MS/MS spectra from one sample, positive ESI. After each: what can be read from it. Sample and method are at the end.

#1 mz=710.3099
[(60.042,8.8) (70.065,3.4) (84.042,2.9) (86.990,3.7) (116.071,100.0)[C5H10NO2+] (117.074,7.3) (126.055,24.6)[C6H8NO2+] (144.066,6.6) (186.077,22.6) (189.085,15.2) (204.085,74.4) (205.087,9.0) (286.138,13.0)[C12H20N3O5+] (304.152,52.2) (305.155,9.4) (306.166,13.2)[C12H24N3O6+] (392.173,6.2) (508.236,3.2)]
-> C28H48N5O16+; most likely C28H47N5O16 as [M+H]+. No structure assigned. Observed at 5.6 min.

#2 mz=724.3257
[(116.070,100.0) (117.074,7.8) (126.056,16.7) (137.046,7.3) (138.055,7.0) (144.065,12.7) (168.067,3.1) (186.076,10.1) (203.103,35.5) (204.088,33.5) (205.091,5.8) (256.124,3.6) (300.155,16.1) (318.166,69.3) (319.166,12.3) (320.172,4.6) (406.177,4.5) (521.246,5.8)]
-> Fragments with one fitting formula: 144.065 C6H10NO3+, 138.055 C7H8NO2+, 126.056 C6H8NO2+, 116.070 C5H10NO2+. Observed at 5.6 min.

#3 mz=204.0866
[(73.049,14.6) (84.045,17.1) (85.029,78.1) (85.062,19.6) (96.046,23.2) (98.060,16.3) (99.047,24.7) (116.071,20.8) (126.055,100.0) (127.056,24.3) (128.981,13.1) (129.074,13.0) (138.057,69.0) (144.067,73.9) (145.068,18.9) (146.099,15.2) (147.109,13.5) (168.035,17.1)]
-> The ion is C8H14NO5+. Observed at 5.6 min.

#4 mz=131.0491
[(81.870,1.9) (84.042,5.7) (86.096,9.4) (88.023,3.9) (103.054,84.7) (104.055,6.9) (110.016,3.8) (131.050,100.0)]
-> Mass differences fit CO to 103.054. Fragments with one fitting formula: 103.054 C8H7+. Observed at 5.6 min.

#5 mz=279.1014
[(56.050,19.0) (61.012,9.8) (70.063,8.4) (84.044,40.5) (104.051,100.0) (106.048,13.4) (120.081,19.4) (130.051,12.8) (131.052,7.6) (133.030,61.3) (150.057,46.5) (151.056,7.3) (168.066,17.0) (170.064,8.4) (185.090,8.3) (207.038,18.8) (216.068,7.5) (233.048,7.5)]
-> The ion is C10H19N2O5S+. This scan alone may not settle the call. Observed at 5.6 min.

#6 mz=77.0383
[(51.022,27.1)[C4H3+ loss of C2H2] (75.020,1.3) (77.038,100.0)[C6H5+ (precursor)]]
-> Tentatively Phenol, Oc1ccccc1 (C6H6O, [M+H-H2O]+). This scan alone may not settle the call. Observed at 5.7 min.
Candidates for C6H6O [M+H-H2O]+, with the chance of each: Phenol, Oc1ccccc1: 0.55; none of these: 0.45

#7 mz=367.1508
[(144.078,50.5) (156.076,31.9) (166.085,36.3)[C9H12NO2+] (170.059,42.0)[C11H8NO+] (184.080,23.0) (188.071,42.0)[C11H10NO2+] (201.102,24.0)[C12H13N2O+] (202.090,45.9) (229.098,70.9)[C13H13N2O2+] (230.082,100.0)[C13H12NO3+] (247.110,76.8) (254.077,35.4)[C12H14O6+•] (258.106,34.0) (271.109,24.4) (276.122,37.2)[C15H18NO4+ loss of C2H5NO3] (294.132,23.7)[C15H20NO5+ loss of C2H3NO2] (332.111,60.4)[C17H18NO6+ loss of H2O + NH3] (350.124,29.8)[C17H20NO7+ loss of NH3]]
-> [M+H]+ of C17H22N2O7; probably 1-beta-D-Glucopyranosyl-L-tryptophan, NC(Cc1cn(C2OC(CO)C(O)C(O)C2O)c2ccccc12)C(=O)O or a near isomer. Observed at 5.8 min.
Candidates for C17H22N2O7 [M+H]+, with the chance of each: Tryptophan 2-C-mannoside, NC(Cc1c(C2OC(CO)C(O)C(O)C2O)[nH]c2ccccc12)C(=O)O: 0.30; O=C(O)C1Cc2c([nH]c3ccccc23)C(C(O)C(O)C(O)C(O)CO)N1: 0.12; 1-beta-D-Glucopyranosyl-L-tryptophan, NC(Cc1cn(C2OC(CO)C(O)C(O)C2O)c2ccccc12)C(=O)O: 0.10; none of these: 0.48

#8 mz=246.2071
[(57.069,10.4)[C4H9+] (70.065,5.7)[C4H8N+] (81.067,4.6) (84.080,13.8)[C5H10N+] (85.084,5.4) (106.087,37.5)[C4H12NO2+] (126.055,6.2) (136.073,3.8) (144.065,14.9) (146.118,82.5)[C7H16NO2+] (147.122,6.5) (156.082,3.4) (166.081,5.8) (167.074,3.2) (170.060,3.2) (184.075,6.2) (187.096,4.1) (246.206,100.0)[C13H28NO3+ (precursor)]]
-> Tentative composition C13H28NO3+. This scan alone may not settle the call. Observed at 5.9 min.

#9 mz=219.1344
[(60.044,100.0)[C2H6NO+] (61.045,5.0) (70.062,6.2) (84.043,5.4)[C4H6NO+] (84.080,5.7)[C5H10N+] (86.096,60.0)[C5H12N+] (87.057,4.1) (87.099,8.5) (98.095,5.7) (114.037,3.3) (116.076,4.4) (132.101,57.7)[C6H14NO2+ loss of C3H5NO2] (162.058,3.3) (162.101,5.2) (173.128,13.9)[C8H17N2O2+ loss of CH2O2] (174.026,2.8) (175.989,5.1) (204.065,3.4)]
-> [M+H]+ of C9H18N2O4; probably Serylleucine, CC(C)CC(NC(=O)C(N)CO)C(=O)O or a near isomer. Likely class: Carboxylic acids and derivatives. Observed at 6.1 min.
Candidates for C9H18N2O4 [M+H]+, with the chance of each: Serylleucine, CC(C)CC(NC(=O)C(N)CO)C(=O)O: 0.39; Ser-Ile, CCC(C)C(NC(=O)C(N)CO)C(=O)O: 0.05; none of these: 0.56

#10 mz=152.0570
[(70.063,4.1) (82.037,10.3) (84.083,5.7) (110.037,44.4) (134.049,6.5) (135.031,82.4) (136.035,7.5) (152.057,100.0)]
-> Tentative composition C5H6N5O+. This scan alone may not settle the call. Observed at 6.3 min.

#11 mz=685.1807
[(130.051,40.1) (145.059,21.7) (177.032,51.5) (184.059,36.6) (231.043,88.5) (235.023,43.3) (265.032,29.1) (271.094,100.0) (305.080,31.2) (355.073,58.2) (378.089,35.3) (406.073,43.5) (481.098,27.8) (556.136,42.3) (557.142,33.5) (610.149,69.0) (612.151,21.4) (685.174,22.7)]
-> Mass differences fit C5H7NO3 to 556.136. Observed at 6.3 min.

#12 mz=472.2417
[(70.066,4.6) (84.081,7.6)[C5H10N+] (86.097,3.9) (116.069,3.4) (129.102,100.0)[C6H13N2O+] (130.105,5.6) (226.120,21.9) (227.111,3.6) (227.124,3.3) (244.130,39.5) (244.169,7.6)[C16H22NO+] (245.129,3.3) (310.152,3.8) (339.172,3.8) (340.176,3.3) (357.180,3.2) (375.189,6.2) (472.241,8.6)[C20H34N5O8+ (precursor)]]
-> [M+H]+ of C20H33N5O8; a weak lead is CC(=O)NC(C)C(=O)NC(CC(=O)O)C(=O)NC(CCCCN)C(=O)N1CCCC1C(=O)O or something close to it. Likely class: Carboxylic acids and derivatives. Observed at 6.4 min.
Candidates for C20H33N5O8 [M+H]+, with the chance of each: CC(=O)NC(C)C(=O)NC(CC(=O)O)C(=O)NC(CCCCN)C(=O)N1CCCC1C(=O)O: 0.52; none of these: 0.48

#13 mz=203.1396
[(60.045,19.5)[C2H6NO+] (69.030,25.5) (72.080,62.3)[C4H10N+] (80.047,15.7) (81.032,21.8) (84.044,16.9)[C4H6NO+] (86.096,100.0)[C5H12N+] (96.043,13.2)[C5H6NO+] (100.021,17.5) (114.037,18.0) (116.069,28.0) (126.052,23.6) (132.101,89.6)[C6H14NO2+ loss of C3H5NO] (138.054,84.0) (144.066,41.3)[C6H10NO3+ loss of C3H9N] (146.028,20.1) (157.133,17.4)[C8H17N2O+ loss of CH2O2] (176.123,15.9)]
-> C9H19N2O3+; most likely C9H18N2O3 as [M+H]+. No structure assigned. Observed at 6.4 min.
Candidates for C9H18N2O3 [M+H]+, with the chance of each: Ala-Ile, CCC(C)C(NC(=O)C(C)N)C(=O)O: 0.14; Ala-Leu, CC(C)CC(NC(=O)C(C)N)C(=O)O: 0.12; 2-(3-aminopropanoylamino)-3-methylpentanoic acid, CCC(C)C(NC(=O)CCN)C(=O)O: 0.12; none of these: 0.62

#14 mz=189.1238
[(86.096,100.0)[C5H12N+] (87.099,9.2) (108.994,3.3) (132.104,27.0) (133.101,3.2) (143.118,16.4)[C7H15N2O+ loss of CH2O2] (146.023,3.1) (146.095,2.2)]
-> Tentative composition C8H17N2O3+. This spectrum alone may not be enough to confirm it. Observed at 6.4 min.
Candidates for C8H16N2O3 [M+H]+, with the chance of each: Gly-Leu, CC(C)CC(NC(=O)CN)C(=O)O: 0.24; none of these: 0.76

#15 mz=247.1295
[(69.070,17.4)[C5H9+] (70.028,30.0)[C3H4NO+] (72.082,22.2)[C4H10N+] (86.097,100.0)[C5H12N+] (87.098,15.0) (88.039,88.0)[C3H6NO2+] (89.037,11.5) (110.021,28.2) (132.102,73.9)[C6H14NO2+] (133.106,22.3) (141.102,39.9)[C7H13N2O+] (142.107,19.8) (156.099,24.2) (166.090,23.6) (183.110,14.4) (187.110,12.1) (201.120,32.4) (212.090,21.9)[C10H14NO4+ loss of H2O + NH3]]
-> C10H19N2O5+; most likely C10H18N2O5 as [M+H]+. No structure assigned. Likely class: Carboxylic acids and derivatives. Observed at 6.5 min.
Candidates for C10H18N2O5 [M+H]+, with the chance of each: Asp-Ile, CCC(C)C(NC(=O)C(N)CC(=O)O)C(=O)O: 0.23; aspartylleucine, CC(C)CC(NC(=O)C(N)CC(=O)O)C(=O)O: 0.15; none of these: 0.62

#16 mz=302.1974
[(57.069,7.8) (58.066,6.8)[C3H8N+] (70.063,5.4) (70.981,3.4) (84.083,6.5) (85.063,5.0) (98.060,5.6)[C5H8NO+] (123.115,7.9) (127.092,4.2) (145.055,4.5) (146.057,4.3) (162.076,30.6)[C6H12NO4+] (166.085,3.5) (202.107,100.0)[C9H16NO4+] (203.115,8.8) (203.131,4.5) (246.134,5.7)[C11H20NO5+ loss of C4H8] (302.195,49.6)[C15H28NO5+ (precursor)]]
-> Tentatively CC1(C)CC(O)CC(C)(C)N1CCOC(=O)CCC(=O)O (C15H27NO5, [M+H]+). Observed at 6.6 min.
Candidates for C15H27NO5 [M+H]+, with the chance of each: CC1(C)CC(O)CC(C)(C)N1CCOC(=O)CCC(=O)O: 0.68; none of these: 0.32

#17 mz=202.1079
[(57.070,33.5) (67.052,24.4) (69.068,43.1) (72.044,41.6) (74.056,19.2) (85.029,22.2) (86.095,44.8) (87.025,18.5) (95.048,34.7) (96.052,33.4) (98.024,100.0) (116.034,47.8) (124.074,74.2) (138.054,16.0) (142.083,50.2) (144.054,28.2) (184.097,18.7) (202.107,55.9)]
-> The ion is C9H16NO4+. Observed at 6.6 min.

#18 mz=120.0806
[(58.994,9.7) (74.059,3.9) (77.035,16.3) (78.033,2.9) (81.936,9.7) (91.057,3.2) (93.069,30.0)[C7H9+ loss of HCN] (94.076,11.0) (103.054,100.0)[C8H7+ loss of NH3] (104.059,9.4) (105.055,3.9) (118.066,4.9) (120.081,99.4)[C8H10N+ (precursor)]]
-> Tentative composition C8H10N+. This spectrum alone may not be enough to confirm it. Observed at 6.7 min.

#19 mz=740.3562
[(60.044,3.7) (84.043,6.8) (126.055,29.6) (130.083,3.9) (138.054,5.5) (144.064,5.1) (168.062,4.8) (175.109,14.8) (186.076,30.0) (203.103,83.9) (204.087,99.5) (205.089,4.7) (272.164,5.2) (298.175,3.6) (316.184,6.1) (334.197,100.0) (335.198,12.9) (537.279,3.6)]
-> Fragments with one fitting formula: 144.064 C6H10NO3+, 126.055 C6H8NO2+. Observed at 6.7 min.

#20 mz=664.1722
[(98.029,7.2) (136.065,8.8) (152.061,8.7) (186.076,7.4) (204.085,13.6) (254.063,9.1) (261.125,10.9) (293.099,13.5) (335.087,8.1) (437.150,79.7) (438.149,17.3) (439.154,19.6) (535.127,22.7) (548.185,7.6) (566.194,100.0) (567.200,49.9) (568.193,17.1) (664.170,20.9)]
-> Mass differences fit H3PO4 to 566.194, C5H7NO3 to 535.127. Observed at 6.8 min.

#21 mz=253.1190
[(55.055,2.5) (67.055,4.0)[C5H7+] (80.047,3.8) (82.067,4.8) (84.080,34.2)[C5H10N+] (85.084,7.4) (94.064,6.6)[C6H8N+] (96.081,7.3)[C6H10N+] (98.096,5.2)[C6H12N+] (106.066,3.4) (120.083,3.9) (131.088,2.8) (133.091,4.4) (148.112,100.0)[C10H14N+] (149.113,13.2) (164.130,2.5) (165.142,2.4) (192.106,4.0)]
-> Tentative composition C12H17N2O4+. Observed at 6.9 min.

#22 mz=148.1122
[(55.055,4.5)[C4H7+ loss of C6H7N] (67.052,2.2) (80.053,2.7) (82.068,0.6) (84.046,0.8) (91.054,3.3)[C7H7+ loss of C3H7N] (94.066,5.1) (107.069,1.2) (108.057,5.1) (120.080,6.1)[C8H10N+ loss of C2H4] (131.084,2.7) (132.079,3.8) (133.088,11.1) (148.112,100.0)[C10H14N+ (precursor)]]
-> C10H14N+; most likely C10H13N as [M+H]+. No structure assigned. This scan alone may not settle the call. Observed at 6.9 min.
Candidates for C10H13N [M+H]+, with the chance of each: 2-ethenyl-6-ethylaniline, C=Cc1cccc(CC)c1N: 0.26; N-methyl-1,2,3,4-tetrahydroquinoline, CN1CCCc2ccccc21: 0.14; Actinidine, Cc1cncc2c1CCC2C: 0.05; none of these: 0.55

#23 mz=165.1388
[(56.049,6.1)[C3H6N+] (82.065,10.9)[C5H8N+ loss of C5H9N] (84.080,42.9)[C5H10N+ loss of C5H7N] (95.068,3.2) (96.049,2.4) (96.078,20.5) (98.097,10.3) (107.085,5.4)[C8H11+ loss of C2H6N2] (120.079,21.4) (120.953,4.1) (131.084,2.9) (133.087,7.4) (136.113,3.3) (148.113,100.0)[C10H14N+ loss of NH3] (149.117,19.9) (163.120,9.4)]
-> Tentative composition C10H17N2+. This ion alone may not settle the call. Observed at 6.9 min.

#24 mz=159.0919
[(105.071,4.2)[C8H9+ loss of C2H2N2] (115.053,11.5)[C9H7+ loss of CH4N2] (117.056,8.0) (118.066,5.0) (130.066,21.6)[C9H8N+ loss of CH3N] (132.080,100.0)[C9H10N+ loss of HCN] (133.085,8.5) (142.064,26.7)[C10H8N+ loss of NH3] (143.070,3.8) (159.091,50.8)[C10H11N2+ (precursor)]]
-> C10H11N2+; most likely C10H10N2 as [M+H]+. No structure assigned. Observed at 7.2 min.
Candidates for C10H10N2 [M+H]+, with the chance of each: 1,2,3,4-tetrahydropyrrolo[2,3-b]indole, c1ccc2c3c([nH]c2c1)NCC3: 0.15; none of these: 0.85

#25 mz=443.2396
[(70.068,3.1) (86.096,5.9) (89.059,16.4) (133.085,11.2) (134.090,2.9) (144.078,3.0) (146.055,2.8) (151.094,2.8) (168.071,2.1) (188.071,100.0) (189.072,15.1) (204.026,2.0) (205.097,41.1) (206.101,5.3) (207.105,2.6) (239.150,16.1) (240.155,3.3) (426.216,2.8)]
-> Fragments with one fitting formula: 89.059 C4H9O2+, 86.096 C5H12N+. Commonly read as 89.059 (polyethylene glycol unit), though other structures fit. Observed at 7.3 min.

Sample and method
Species: Homo sapiens
Mass spectrometer: 6545 Q-TOF LC/MS
Material: lung cancer cell lysate
Strain: A549
Project: Metabolomics Workbench ST001610 - GNPS Control (DMSO 0.1%; v/v) and 10 uM DRB18 treated A549 lung cancer cells in vitro for 48 hours
